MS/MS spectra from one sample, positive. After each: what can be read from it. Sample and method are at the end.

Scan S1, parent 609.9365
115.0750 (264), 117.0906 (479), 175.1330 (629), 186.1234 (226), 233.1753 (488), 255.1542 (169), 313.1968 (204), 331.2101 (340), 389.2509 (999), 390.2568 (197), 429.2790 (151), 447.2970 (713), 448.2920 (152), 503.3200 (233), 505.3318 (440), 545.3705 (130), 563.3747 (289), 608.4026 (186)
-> Small ions: 117.0906 C6H13O2+, 115.0750 C6H11O2+. Retention time: 9.9 min.

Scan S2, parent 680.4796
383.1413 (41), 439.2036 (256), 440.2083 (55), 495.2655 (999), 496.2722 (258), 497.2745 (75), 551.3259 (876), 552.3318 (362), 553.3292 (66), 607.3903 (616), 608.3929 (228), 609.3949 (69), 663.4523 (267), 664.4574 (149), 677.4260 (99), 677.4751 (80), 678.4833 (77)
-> Likely Tris(2,4-di-tert-butylphenyl)phosphate, CC(C)(C)c1ccc(OP(=O)(Oc2ccc(C(C)(C)C)cc2C(C)(C)C)Oc2ccc(C(C)(C)C)cc2C(C)(C)C)c(C(C)(C)C)c1 (C42H63O4P, [M+NH4]+). Estimated probability 0.80. Retention time: 10.0 min.
Chance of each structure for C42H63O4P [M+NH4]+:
  Tris(2,4-di-tert-butylphenyl)phosphate, CC(C)(C)c1ccc(OP(=O)(Oc2ccc(C(C)(C)C)cc2C(C)(C)C)Oc2ccc(C(C)(C)C)cc2C(C)(C)C)c(C(C)(C)C)c1: 0.80
  none of these: 0.20
Peak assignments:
  m/z 664.4574 C42H65O4P+•
  m/z 663.4523 C42H64O4P+ (NH3 lost)
  m/z 607.3903 C38H56O4P+ (C4H11N lost)
  m/z 551.3259 C34H48O4P+
  m/z 496.2722 C30H41O4P+•
  m/z 495.2655 C30H40O4P+

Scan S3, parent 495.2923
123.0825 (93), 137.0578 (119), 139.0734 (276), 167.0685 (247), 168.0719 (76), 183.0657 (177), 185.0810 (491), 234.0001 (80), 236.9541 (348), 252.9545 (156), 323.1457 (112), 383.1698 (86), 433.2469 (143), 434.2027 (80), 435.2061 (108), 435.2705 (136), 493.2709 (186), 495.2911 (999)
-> Losses from the precursor: C2H4O2 to 435.2705. Retention time: 9.4 min.

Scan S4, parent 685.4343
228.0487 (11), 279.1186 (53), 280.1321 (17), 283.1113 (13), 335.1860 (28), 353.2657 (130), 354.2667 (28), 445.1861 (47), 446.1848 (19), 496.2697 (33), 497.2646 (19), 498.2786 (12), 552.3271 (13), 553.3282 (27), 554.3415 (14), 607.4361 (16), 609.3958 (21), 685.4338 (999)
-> Best ion formula, uncertain: C42H63NaO4P+. This ion alone may not settle the call. Retention time: 9.9 min.

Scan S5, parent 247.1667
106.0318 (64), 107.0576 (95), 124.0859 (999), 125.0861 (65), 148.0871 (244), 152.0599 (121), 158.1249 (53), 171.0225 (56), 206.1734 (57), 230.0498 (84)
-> The ion is C12H19N6+. This scan alone may not settle the call. Estimated probability 0.93. Retention time: 9.8 min.
Peak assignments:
  m/z 148.0871 C8H10N3+ (C4H9N3 lost)
  m/z 124.0859 C6H10N3+

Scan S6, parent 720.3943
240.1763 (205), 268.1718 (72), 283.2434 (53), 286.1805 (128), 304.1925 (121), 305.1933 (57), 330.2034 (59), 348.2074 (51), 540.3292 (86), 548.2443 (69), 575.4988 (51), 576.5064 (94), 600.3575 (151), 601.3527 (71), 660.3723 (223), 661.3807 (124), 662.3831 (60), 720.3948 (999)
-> Losses from the precursor: C2H4O2 to 660.3723, C6H12O6 to 540.3292. Retention time: 8.9 min.

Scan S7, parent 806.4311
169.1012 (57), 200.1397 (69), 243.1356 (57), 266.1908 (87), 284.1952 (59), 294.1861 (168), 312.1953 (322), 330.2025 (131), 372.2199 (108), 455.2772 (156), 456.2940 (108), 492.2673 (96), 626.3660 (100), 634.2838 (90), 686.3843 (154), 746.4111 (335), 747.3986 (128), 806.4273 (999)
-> Losses from the precursor: C6H12O6 to 626.3660. Retention time: 9.0 min.

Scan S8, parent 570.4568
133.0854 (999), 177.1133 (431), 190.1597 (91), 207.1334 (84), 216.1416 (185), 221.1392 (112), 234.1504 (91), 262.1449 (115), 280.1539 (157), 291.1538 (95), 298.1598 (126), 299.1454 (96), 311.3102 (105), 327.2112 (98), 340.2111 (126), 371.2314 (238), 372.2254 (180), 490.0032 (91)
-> Best ion formula, uncertain: C29H64NO9+. Estimated probability 0.58. Retention time: 9.5 min.
Peak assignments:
  m/z 221.1392 C13H19NO2+•
  m/z 177.1133 C11H15NO+•
  m/z 133.0854 C6H13O3+

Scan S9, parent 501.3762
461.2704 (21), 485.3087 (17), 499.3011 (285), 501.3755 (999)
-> Best ion formula, uncertain: C26H54NaO7+. This ion alone may not settle the call. Retention time: 10.0 min.

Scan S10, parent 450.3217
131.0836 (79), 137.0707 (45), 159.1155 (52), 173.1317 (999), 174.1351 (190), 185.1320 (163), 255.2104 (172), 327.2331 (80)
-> Small ions: 173.1317 C13H17+, 159.1155 C12H15+. Retention time: 9.0 min.

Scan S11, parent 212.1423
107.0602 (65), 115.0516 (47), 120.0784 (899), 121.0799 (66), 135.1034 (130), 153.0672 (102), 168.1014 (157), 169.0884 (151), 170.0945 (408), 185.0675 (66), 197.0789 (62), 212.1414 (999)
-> The ion is C15H18N+. This scan alone may not settle the call. Some main peaks are unassigned, so the spectrum may be mixed. Retention time: 8.8 min.

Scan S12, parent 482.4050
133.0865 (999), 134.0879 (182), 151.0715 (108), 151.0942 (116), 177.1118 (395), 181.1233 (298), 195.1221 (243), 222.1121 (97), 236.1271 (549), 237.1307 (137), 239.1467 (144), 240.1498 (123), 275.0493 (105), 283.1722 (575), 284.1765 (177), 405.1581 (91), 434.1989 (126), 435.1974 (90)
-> The ion is C25H56NO7+. This scan alone may not settle the call. Retention time: 9.5 min.

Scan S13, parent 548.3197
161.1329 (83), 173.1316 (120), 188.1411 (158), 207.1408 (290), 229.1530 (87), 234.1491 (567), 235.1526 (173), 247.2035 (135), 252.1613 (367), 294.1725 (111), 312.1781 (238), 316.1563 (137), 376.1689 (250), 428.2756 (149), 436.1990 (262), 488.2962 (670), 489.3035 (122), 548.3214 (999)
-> Losses from the precursor: C2H4O2 to 488.2962. Small ions: 173.1316 C13H17+. Retention time: 8.9 min.

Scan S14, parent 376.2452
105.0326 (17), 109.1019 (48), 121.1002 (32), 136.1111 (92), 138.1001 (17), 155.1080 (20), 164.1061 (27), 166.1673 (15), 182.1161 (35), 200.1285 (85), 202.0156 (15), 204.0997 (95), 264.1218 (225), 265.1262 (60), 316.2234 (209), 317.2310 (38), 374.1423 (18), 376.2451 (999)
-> Losses from the precursor: C2H4O2 to 316.2234. Small ions: 164.1061 C10H14NO+, 136.1111 C9H14N+, 121.1002 C9H13+. Retention time: 9.0 min.

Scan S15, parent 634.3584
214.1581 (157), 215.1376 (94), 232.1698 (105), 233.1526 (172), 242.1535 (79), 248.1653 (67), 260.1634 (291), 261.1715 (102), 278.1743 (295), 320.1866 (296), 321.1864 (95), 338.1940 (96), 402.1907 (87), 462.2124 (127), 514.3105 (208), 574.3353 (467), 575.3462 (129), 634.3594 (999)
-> Losses from the precursor: C2H4O2 to 574.3353. Retention time: 8.9 min.

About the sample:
Organism or sample type: Cutibacterium acnes
MS platform: maXis
Extract: methanol-water (4:1)
Time: day 8
Material: culture supernatant
Treatment: monoculture
Strain: KPA171202
Medium: BHI broth, anaerobic
Project: C.acnes and S.aureus BHI coculture
